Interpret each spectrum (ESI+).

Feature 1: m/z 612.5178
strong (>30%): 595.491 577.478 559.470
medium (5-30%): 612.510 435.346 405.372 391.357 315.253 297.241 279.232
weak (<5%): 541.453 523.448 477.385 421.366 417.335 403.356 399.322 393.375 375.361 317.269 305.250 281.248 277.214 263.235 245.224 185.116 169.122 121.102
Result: Ion C36H70NO6+, likely [M+NH4]+ of C36H66O6; structure open. Retention 2.5 min.
Fragment ions: m/z 595.491 C36H67O6+; m/z 559.470 C36H63O4+; m/z 405.372 C27H49O2+; m/z 391.357 C26H47O2+; m/z 315.253 C18H35O4+; m/z 279.232 C18H31O2+

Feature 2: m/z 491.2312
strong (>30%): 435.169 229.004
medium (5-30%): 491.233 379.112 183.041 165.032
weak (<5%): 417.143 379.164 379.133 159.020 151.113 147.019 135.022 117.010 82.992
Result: Best ion formula, uncertain: C23H41O7P2+. Class: Benzene and substituted derivatives. Retention 2.0 min.
Fragment ions: m/z 491.233 C23H41O7P2+ (precursor); m/z 435.169 C19H33O7P2+; m/z 229.004 C5H11O6P2+; m/z 165.032 C5H10O4P+

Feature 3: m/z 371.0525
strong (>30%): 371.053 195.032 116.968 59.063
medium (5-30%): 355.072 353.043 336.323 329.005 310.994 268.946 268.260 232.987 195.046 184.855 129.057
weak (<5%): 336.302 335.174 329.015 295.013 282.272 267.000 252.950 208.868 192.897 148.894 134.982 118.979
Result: Likely metal adduct ion. This scan alone may not settle the call. Retention 2.0 min.

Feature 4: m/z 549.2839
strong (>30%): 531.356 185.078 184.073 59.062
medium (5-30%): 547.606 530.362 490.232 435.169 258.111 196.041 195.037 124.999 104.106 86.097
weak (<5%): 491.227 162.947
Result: Small ions: 104.106 C5H14NO+, 86.097 C5H12N+. Retention 2.1 min.

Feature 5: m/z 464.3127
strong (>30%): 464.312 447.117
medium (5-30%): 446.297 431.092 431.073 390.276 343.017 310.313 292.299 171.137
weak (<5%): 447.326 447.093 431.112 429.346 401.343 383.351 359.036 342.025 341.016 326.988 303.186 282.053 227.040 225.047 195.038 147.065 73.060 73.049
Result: Ion formula C23H47NO6P+; adduct and structure open. This scan alone may not settle the call. Retention 2.3 min.

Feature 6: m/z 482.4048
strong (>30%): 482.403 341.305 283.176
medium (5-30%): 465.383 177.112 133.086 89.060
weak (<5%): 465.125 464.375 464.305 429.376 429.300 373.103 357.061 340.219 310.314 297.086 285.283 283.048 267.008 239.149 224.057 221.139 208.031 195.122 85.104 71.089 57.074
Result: Best ion formula, uncertain: C25H56NO7+. This scan alone may not settle the call. Retention 2.5 min.

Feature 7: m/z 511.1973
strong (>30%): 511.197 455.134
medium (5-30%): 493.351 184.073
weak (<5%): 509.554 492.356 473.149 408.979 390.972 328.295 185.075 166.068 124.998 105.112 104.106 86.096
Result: Precursor loses C4H8 to 455.134. Small ions: 104.106 C5H14NO+. Retention 2.2 min.

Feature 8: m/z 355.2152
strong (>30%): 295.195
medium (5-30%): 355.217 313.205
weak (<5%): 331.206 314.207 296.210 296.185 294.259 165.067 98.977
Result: Precursor loses C2H2O to 313.205, C2H4O2 to 295.195. Retention 2.4 min.

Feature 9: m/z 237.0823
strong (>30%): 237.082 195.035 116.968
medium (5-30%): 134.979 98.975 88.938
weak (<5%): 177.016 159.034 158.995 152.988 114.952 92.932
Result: Likely calcium adduct ion: CaC8H21O3S+. Retention 2.5 min.

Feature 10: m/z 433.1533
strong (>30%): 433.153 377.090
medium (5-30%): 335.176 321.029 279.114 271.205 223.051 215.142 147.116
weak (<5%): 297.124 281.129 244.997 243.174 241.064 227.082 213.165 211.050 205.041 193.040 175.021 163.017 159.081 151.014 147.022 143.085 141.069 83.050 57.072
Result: Precursor loses C4H8 to 377.090, H3PO4 to 335.176. Small ions: 147.116 C11H15+. Tentative formulas, best first: C24H27NaO4P+ (score 0.13, explains 91%). Retention 2.2 min.

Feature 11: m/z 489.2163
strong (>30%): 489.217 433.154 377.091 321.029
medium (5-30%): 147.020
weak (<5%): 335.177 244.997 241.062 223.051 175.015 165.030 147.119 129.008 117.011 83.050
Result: Best ion formula, uncertain: C23H39O7P2+. Another ion of the same compound would help confirm this. Retention 2.2 min.
Fragment ions: m/z 489.217 C23H39O7P2+ (precursor); m/z 433.154 C19H31O7P2+; m/z 377.091 C15H23O7P2+; m/z 321.029 C11H15O7P2+; m/z 147.020 C5H8O3P+

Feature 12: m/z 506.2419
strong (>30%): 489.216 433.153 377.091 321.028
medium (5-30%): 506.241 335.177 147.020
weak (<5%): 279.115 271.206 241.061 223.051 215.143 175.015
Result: Ion C23H42NO7P2+, likely [M+NH4]+ of C23H38O7P2; structure open. Retention 2.2 min.
Fragment ions: m/z 506.241 C23H42NO7P2+ (precursor); m/z 489.216 C23H39O7P2+; m/z 433.153 C19H31O7P2+; m/z 377.091 C15H23O7P2+; m/z 335.177 C19H28O3P+; m/z 321.028 C11H15O7P2+; m/z 279.115 C15H20O3P+; m/z 223.051 C11H12O3P+; m/z 147.020 C5H8O3P+
Structure candidates for C23H38O7P2 [M+NH4]+, most likely first: CC(C)(C)c1cc(C(C)(C)C)c(OP2OCC3(CO2)COP(=O)(O)OC3)c(C(C)(C)C)c1 (in silico) (18%); not listed (82%)

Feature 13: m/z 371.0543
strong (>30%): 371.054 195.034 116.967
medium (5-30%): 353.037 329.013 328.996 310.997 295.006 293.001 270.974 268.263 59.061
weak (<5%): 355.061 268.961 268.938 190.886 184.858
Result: Likely metal adduct ion. Retention 2.4 min.

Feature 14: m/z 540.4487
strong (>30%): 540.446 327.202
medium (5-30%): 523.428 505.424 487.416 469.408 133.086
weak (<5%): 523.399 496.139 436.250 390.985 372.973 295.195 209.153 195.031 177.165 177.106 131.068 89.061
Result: Best ion formula, uncertain: C28H62NO8+. This scan alone may not settle the call. Retention 2.3 min.

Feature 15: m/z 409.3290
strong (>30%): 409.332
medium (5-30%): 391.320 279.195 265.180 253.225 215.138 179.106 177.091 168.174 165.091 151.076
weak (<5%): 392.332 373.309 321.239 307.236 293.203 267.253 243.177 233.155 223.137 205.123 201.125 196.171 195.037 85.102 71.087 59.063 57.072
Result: Best ion formula, uncertain: C25H45O4+. This scan alone may not settle the call. Retention 2.1 min.

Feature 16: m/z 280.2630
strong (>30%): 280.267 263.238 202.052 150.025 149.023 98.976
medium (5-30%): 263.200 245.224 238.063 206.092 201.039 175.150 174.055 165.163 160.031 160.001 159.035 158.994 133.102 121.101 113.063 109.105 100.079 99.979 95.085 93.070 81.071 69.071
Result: Precursor loses NH3 to 263.238. Small ions: 121.101 C9H13+, 95.085 C7H11+, 93.070 C7H9+, 81.071 C6H9+. Retention 2.2 min.

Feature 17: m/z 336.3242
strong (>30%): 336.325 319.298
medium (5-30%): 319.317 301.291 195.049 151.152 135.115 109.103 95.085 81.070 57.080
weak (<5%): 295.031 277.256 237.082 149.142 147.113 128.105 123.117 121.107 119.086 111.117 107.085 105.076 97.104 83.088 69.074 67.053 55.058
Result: Best ion formula, uncertain: C22H42NO+. This scan alone may not settle the call. Retention 2.1 min.

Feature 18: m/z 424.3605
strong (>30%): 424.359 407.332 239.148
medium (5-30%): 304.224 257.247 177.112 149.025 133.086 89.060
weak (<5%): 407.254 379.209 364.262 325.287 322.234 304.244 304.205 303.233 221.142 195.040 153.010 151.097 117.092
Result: Small ions: 89.060 C4H9O2+. Tentative formulas, best first: C26H50NOS+ (score 0.32, explains 38%). Retention 1.9 min.

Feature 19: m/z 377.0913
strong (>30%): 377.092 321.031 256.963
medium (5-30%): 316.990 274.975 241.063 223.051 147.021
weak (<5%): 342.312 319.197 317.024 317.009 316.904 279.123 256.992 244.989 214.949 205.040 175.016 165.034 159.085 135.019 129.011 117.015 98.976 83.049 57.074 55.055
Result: Likely iron adduct ion: FeC17H23NO5+. Retention 2.2 min.

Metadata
Organism or sample type: Homo sapiens
Material: fasted plasma
Clinical group: healthy control
Method: positive mode QTOF
Data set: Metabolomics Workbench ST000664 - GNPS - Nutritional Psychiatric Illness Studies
